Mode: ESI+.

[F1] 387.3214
76.0763 6 C3H10NO+
81.0704 4 C6H9+
83.0498 3
83.0861 11 C6H11+
93.0703 4 C7H9+
95.0497 5 C6H7O+
95.0860 5 C7H11+
97.0653 4
105.0702 3
107.0858 4
109.0651 4
109.1014 4
111.0807 8 C7H11O+
125.0962 6 C8H13O+
137.0598 6 C8H9O2+
139.0769 4
143.0703 4 C7H11O3+
145.1012 3
149.0964 4
167.0702 7 C9H11O3+
175.0987 8
191.0703 4
266.2475 13 C17H32NO+
267.2521 3
284.2581 100 C17H34NO2+
285.2616 23
305.0800 3
337.1070 4
Annotation: Likely formula C21H42N2O4 ([M+H]+, ion C21H43N2O4+). Class: Carboxylic acids and derivatives. Observed at 3.5 min.
Chance of each structure for C21H42N2O4 [M+H]+: CCCCCCCCCCCC(O)CC(=O)NCCC[N+](C)(C)CC(=O)[O-] (in silico), p=0.07 | C[N+](C)(CCCNC(=O)CCCCCCCCCCCCCO)CC(=O)[O-] (in silico), p=0.03 | none of these, p=0.90

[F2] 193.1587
79.0548 3
81.0704 7 C6H9+
89.0602 4
91.0547 5 C7H7+
93.0703 17 C7H9+
95.0496 3
95.0860 7 C7H11+
105.0703 12 C8H9+
107.0859 25 C8H11+
109.1016 3
119.0857 19 C9H11+
121.1014 3
123.0808 3
123.1170 5 C9H15+
133.0650 6
133.1012 38 C10H13+
134.1045 5
135.0441 5
135.0808 7
135.1169 100 C10H15+
136.1201 13
137.0960 6 C9H13O+
147.1168 5 C11H15+
151.1117 3
161.0596 7
175.1481 40 C13H19+
176.1515 7
193.1586 21 C13H21O+ (precursor)
Annotation: Likely formula C13H20O ([M+H]+, ion C13H21O+). Observed at 3.5 min.
Chance of each structure for C13H20O [M+H]+: Ionone, CC(=O)C=CC1C(C)=CCCC1(C)C, p=0.10 | 1-(3-methyl-6-prop-1-en-2-ylcyclohex-2-en-1-yl)propan-2-one, C=C(C)C1CCC(C)=CC1CC(C)=O, p=0.05 | pseudoionone, CC(=O)C=CC=C(C)CCC=C(C)C, p=0.04 | none of these, p=0.81

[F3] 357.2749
81.0706 6 C6H9+
83.0497 5 C5H7O+
93.0705 5 C7H9+
95.0494 4
95.0859 6 C7H11+
97.0651 3
99.0445 4 C5H7O2+
105.0701 4
107.0860 5 C8H11+
109.0651 5 C7H9O+
109.1026 3
112.0760 13 C6H10NO+
119.0856 6 C9H11+
121.0653 3
123.0804 3
125.0961 4 C8H13O+
131.0855 3
135.0804 3
137.0597 6 C8H9O2+
145.1012 5 C11H13+
149.0979 4
169.1588 4
177.0885 11
197.1562 5
207.0993 6
254.2113 100 C15H28NO2+
255.2147 22
327.1227 4
Annotation: Best ion formula, uncertain: C19H37N2O4+. Observed at 3.5 min.
Chance of each structure for C19H36N2O4 [M+H]+: CCCCCCCC(=O)CCCC(=O)NCCC[N+](C)(C)CC(=O)[O-] (in silico), p=0.11 | none of these, p=0.89

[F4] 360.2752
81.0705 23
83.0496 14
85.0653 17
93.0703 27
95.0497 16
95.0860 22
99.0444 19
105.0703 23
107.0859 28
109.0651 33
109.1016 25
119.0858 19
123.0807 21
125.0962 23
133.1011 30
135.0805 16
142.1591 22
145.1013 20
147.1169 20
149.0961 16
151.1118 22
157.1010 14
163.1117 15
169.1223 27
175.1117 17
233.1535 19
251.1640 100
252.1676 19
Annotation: Fragments with one fitting formula: 157.1010 C12H13+, 151.1118 C10H15O+, 149.0961 C10H13O+, 147.1169 C11H15+, 145.1013 C11H13+, 142.1591 C9H20N+, 133.1011 C10H13+, 125.0962 C8H13O+, 119.0858 C9H11+, 109.1016 C8H13+, 109.0651 C7H9O+, 107.0859 C8H11+, 105.0703 C8H9+, 99.0444 C5H7O2+, 95.0860 C7H11+, 95.0497 C6H7O+, 93.0703 C7H9+, 85.0653 C5H9O+, 83.0496 C5H7O+, 81.0705 C6H9+. Tentative formulas, best first: C19H38NO5+ 0.45. Observed at 3.5 min.

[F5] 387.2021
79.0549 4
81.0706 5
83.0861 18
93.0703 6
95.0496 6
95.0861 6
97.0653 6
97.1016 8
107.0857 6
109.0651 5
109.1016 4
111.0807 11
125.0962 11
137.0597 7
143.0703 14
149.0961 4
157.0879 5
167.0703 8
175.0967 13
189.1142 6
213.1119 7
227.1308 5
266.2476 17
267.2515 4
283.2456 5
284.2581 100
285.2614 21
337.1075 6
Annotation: Best ion formula, uncertain: C19H31O8+. This scan alone may not settle the call. Some main peaks are unassigned, so the spectrum may be mixed. Observed at 3.6 min.

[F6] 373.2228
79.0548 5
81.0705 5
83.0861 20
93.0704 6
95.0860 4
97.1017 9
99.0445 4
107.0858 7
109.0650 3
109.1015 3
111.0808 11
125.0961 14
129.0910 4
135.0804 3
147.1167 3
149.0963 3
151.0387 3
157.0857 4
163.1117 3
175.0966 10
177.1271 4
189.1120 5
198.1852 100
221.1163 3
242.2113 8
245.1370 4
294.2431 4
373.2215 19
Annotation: Best ion formula, uncertain: C19H33O7+. This scan alone may not settle the call. Some main peaks are unassigned, so the spectrum may be mixed. Observed at 3.6 min.

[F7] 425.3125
81.0704 16 C6H9+
83.0497 15 C5H7O+
85.0652 11 C5H9O+
93.0704 20 C7H9+
95.0495 15 C6H7O+
95.0861 16 C7H11+
97.0653 14 C6H9O+
99.0444 20 C5H7O2+
99.0807 12 C6H11O+
105.0702 17 C8H9+
107.0858 23 C8H11+
109.0650 17 C7H9O+
109.1015 16 C8H13+
111.0808 15 C7H11O+
117.0912 100 C6H13O2+
119.0858 15 C9H11+
121.1015 11 C9H13+
123.0441 15 C7H7O2+
123.0806 14
125.0963 15 C8H13O+
131.0857 12 C10H11+
133.1014 14 C10H13+
135.0822 14
145.1011 16 C11H13+
147.1170 11 C11H15+
149.0961 17 C10H13O+
151.0410 12
175.1327 22 C9H19O3+
Annotation: [M+H]+ of C21H44O8; probably PPG (7), CC(O)COC(C)COC(C)COC(C)COC(C)COC(C)COC(C)CO or a near isomer. Observed at 3.6 min.
Chance of each structure for C21H44O8 [M+H]+: PPG (7), CC(O)COC(C)COC(C)COC(C)COC(C)COC(C)COC(C)CO, p=0.41 | CC(O)C(C)OCC(COC(C)C(C)O)(COC(C)C(C)O)C(O)C(C)C(C)O, p=0.04 | OCCCOCCCOCCCOCCCOCCCOCCCOCCCO, p=0.03 | none of these, p=0.52

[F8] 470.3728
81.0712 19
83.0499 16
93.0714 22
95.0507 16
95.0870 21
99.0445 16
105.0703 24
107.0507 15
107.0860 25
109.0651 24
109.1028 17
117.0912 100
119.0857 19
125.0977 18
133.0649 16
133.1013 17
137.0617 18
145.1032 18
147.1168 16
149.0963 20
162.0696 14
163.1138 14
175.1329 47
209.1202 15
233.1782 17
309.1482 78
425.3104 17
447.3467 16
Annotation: Fragments with one fitting formula: 149.0963 C10H13O+, 147.1168 C11H15+, 133.1013 C10H13+, 119.0857 C9H11+, 117.0912 C6H13O2+, 109.0651 C7H9O+, 107.0860 C8H11+, 105.0703 C8H9+, 99.0445 C5H7O2+, 83.0499 C5H7O+. Observed at 3.6 min.

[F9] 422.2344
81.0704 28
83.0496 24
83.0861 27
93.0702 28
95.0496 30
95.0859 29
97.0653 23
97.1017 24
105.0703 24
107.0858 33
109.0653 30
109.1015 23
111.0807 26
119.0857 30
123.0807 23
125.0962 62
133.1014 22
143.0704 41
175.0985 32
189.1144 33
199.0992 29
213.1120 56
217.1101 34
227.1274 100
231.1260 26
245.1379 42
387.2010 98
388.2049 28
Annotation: Fragments with one fitting formula: 143.0704 C7H11O3+, 133.1014 C10H13+, 125.0962 C8H13O+, 119.0857 C9H11+, 111.0807 C7H11O+, 109.1015 C8H13+, 109.0653 C7H9O+, 107.0858 C8H11+, 105.0703 C8H9+, 97.1017 C7H13+, 97.0653 C6H9O+, 95.0859 C7H11+, 95.0496 C6H7O+, 93.0702 C7H9+, 83.0861 C6H11+, 83.0496 C5H7O+, 81.0704 C6H9+. Tentative formulas, best first: C23H36NO4S+ 0.26. Observed at 3.6 min.

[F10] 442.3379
81.0704 5 C6H9+
83.0497 3
93.0703 5 C7H9+
95.0494 5 C6H7O+
95.0861 5 C7H11+
99.0446 5 C5H7O2+
99.0809 5 C6H11O+
105.0702 3
107.0859 6 C8H11+
109.0652 5 C7H9O+
109.1015 4 C8H13+
115.0757 8 C6H11O2+
117.0913 100 C6H13O2+
118.0946 8
119.0855 4
123.0808 4
125.0962 6 C8H13O+
133.1016 3
135.0804 4
145.1012 4 C11H13+
149.0962 5 C10H13O+
165.0912 4
175.1328 41 C9H19O3+
176.1362 5
233.1745 13 C12H25O4+
251.1849 6 C12H27O5+
425.3111 13 C21H45O8+
426.3159 4
Annotation: [M+NH4]+ of C21H44O8, probably PPG (7), CC(O)COC(C)COC(C)COC(C)COC(C)COC(C)COC(C)CO. Class: Organooxygen compounds. Observed at 3.6 min.
Chance of each structure for C21H44O8 [M+NH4]+: PPG (7), CC(O)COC(C)COC(C)COC(C)COC(C)COC(C)COC(C)CO, p=0.71 | CC(O)COCC(C)OCC(C)OCC(C)OCC(C)OCC(C)OCC(C)O, p=0.04 | none of these, p=0.25

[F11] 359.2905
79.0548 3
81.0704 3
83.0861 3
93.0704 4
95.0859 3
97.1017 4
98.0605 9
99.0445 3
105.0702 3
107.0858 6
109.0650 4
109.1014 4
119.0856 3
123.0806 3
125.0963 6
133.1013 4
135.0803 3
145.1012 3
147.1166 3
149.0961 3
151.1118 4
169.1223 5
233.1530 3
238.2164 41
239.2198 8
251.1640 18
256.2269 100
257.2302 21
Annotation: Fragments with one fitting formula: 125.0963 C8H13O+, 107.0858 C8H11+, 98.0605 C5H8NO+. Tentative formulas, best first: C19H39N2O4+ 0.36. Observed at 3.6 min.

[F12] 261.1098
81.0705 7 C6H9+
91.0547 4 C7H7+
93.0703 8 C7H9+
95.0496 6 C6H7O+
95.0860 6 C7H11+
105.0703 10 C8H9+
107.0858 8 C8H11+
109.0650 6 C7H9O+
109.1016 6 C8H13+
111.0806 4 C7H11O+
119.0856 8 C9H11+
123.0807 4
131.0858 5 C10H11+
133.1012 8 C10H13+
135.0805 5
145.1013 9 C11H13+
147.1169 9 C11H15+
149.0962 4 C10H13O+
157.1013 7 C12H13+
159.1167 9 C12H15+
175.1115 4 C12H15O+
183.1166 5
185.1324 4
198.1881 4
199.1886 16
201.1278 6
243.1744 5
261.1093 100 C13H18NaO4+ (precursor)
Annotation: Likely formula C13H18O4 ([M+Na]+, ion C13H18NaO4+). Observed at 3.6 min.

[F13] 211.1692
81.0704 25 C6H9+
85.0653 23 C5H9O+
93.0703 28 C7H9+
95.0496 13 C6H7O+
95.0860 37 C7H11+
97.0652 14 C6H9O+
99.0444 100 C5H7O2+
105.0338 53
105.0702 19 C8H9+
107.0858 32 C8H11+
109.0650 15 C7H9O+
109.1015 18 C8H13+
113.0598 13 C6H9O2+
119.0857 33
123.0807 13
125.0963 15 C8H13O+
133.1012 59 C10H13+
135.1168 95 C10H15+
136.1202 13
141.0908 24 C8H13O2+
149.0597 88
153.0910 20 C9H13O2+
153.1272 24 C10H17O+
155.1428 13 C10H19O+
175.1121 13
175.1480 69 C13H19+
193.1222 21
193.1584 14 C13H21O+
Annotation: Likely formula C13H22O2 ([M+H]+, ion C13H23O2+). Observed at 3.6 min.
Chance of each structure for C13H22O2 [M+H]+: 4-(4-hydroxy-2,6,6-trimethylcyclohexen-1-yl)butan-2-one, CC(=O)CCC1=C(C)CC(O)CC1(C)C, p=0.10 | C=C1CCC(O)C(C)(C)C1CCC(C)=O, p=0.07 | CC(=O)CCC1C2(C)CCC(O2)C1(C)C, p=0.05 | none of these, p=0.78

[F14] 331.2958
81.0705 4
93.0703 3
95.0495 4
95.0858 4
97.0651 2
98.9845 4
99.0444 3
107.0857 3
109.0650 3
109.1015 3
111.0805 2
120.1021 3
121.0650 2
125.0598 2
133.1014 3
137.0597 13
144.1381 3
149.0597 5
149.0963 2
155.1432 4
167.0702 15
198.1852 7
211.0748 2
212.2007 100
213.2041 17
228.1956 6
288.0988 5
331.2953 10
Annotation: Tentative formulas, best first: C18H39N2O3+ 0.29. Observed at 3.6 min.

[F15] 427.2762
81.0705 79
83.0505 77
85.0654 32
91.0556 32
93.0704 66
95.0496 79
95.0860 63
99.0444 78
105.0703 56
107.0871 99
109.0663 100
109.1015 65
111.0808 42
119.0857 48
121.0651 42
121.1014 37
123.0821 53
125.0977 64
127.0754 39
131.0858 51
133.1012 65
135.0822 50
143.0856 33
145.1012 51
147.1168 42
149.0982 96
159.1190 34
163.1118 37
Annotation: Fragments with one fitting formula: 163.1118 C11H15O+, 147.1168 C11H15+, 145.1012 C11H13+, 143.0856 C11H11+, 133.1012 C10H13+, 131.0858 C10H11+, 127.0754 C7H11O2+, 121.1014 C9H13+, 121.0651 C8H9O+, 119.0857 C9H11+, 111.0808 C7H11O+, 109.1015 C8H13+, 105.0703 C8H9+, 99.0444 C5H7O2+, 95.0860 C7H11+, 95.0496 C6H7O+, 93.0704 C7H9+, 85.0654 C5H9O+, 81.0705 C6H9+. Observed at 3.6 min.

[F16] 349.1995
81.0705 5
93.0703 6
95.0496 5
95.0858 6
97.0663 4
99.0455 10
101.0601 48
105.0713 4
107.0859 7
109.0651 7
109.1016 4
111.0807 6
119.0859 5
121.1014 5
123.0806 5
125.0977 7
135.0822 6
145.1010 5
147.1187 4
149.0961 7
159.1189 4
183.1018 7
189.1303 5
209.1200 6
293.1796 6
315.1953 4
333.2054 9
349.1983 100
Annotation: Fragments with one fitting formula: 149.0961 C10H13O+, 145.1010 C11H13+, 121.1014 C9H13+, 119.0859 C9H11+, 111.0807 C7H11O+, 109.1016 C8H13+, 109.0651 C7H9O+, 107.0859 C8H11+, 101.0601 C5H9O2+, 95.0858 C7H11+, 95.0496 C6H7O+, 93.0703 C7H9+, 81.0705 C6H9+. Observed at 3.7 min.

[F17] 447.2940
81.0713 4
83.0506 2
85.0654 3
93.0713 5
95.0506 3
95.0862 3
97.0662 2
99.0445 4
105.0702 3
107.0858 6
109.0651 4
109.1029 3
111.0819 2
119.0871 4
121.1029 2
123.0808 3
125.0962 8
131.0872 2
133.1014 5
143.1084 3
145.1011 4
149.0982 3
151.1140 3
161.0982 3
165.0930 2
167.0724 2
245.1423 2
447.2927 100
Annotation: Best ion formula, uncertain: C21H44NaO8+. Another ion of the same compound would help confirm this. Observed at 3.7 min.

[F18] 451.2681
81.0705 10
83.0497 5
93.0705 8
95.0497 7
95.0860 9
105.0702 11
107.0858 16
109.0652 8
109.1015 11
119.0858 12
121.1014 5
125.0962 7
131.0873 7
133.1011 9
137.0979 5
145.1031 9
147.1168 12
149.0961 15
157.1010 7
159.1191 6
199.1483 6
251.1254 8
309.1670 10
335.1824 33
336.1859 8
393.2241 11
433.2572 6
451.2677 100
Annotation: Precursor loses H2O to 433.2572. Fragments with one fitting formula: 157.1010 C12H13+, 149.0961 C10H13O+, 147.1168 C11H15+, 133.1011 C10H13+, 125.0962 C8H13O+, 121.1014 C9H13+, 119.0858 C9H11+, 109.1015 C8H13+, 109.0652 C7H9O+, 107.0858 C8H11+, 105.0702 C8H9+, 95.0860 C7H11+, 95.0497 C6H7O+, 93.0705 C7H9+, 83.0497 C5H7O+, 81.0705 C6H9+. Tentative formulas, best first: C23H40NaO7+ 0.08. Observed at 3.7 min.

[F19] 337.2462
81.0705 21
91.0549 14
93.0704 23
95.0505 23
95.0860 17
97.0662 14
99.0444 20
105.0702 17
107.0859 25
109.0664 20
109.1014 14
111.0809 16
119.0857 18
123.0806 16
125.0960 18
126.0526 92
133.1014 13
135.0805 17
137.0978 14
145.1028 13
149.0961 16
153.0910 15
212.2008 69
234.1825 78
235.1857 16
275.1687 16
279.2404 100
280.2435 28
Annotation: Fragments with one fitting formula: 133.1014 C10H13+, 119.0857 C9H11+, 111.0809 C7H11O+, 109.1014 C8H13+, 107.0859 C8H11+, 105.0702 C8H9+, 99.0444 C5H7O2+, 95.0860 C7H11+, 93.0704 C7H9+, 91.0549 C7H7+, 81.0705 C6H9+. Observed at 3.7 min.

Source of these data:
Listed for the study as a whole: Homo sapiens, environmental samples
Instrument: Orbitrap (Q-Exactive)
Preparation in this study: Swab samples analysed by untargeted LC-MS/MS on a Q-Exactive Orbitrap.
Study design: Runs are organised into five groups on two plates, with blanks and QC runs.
Material: swab
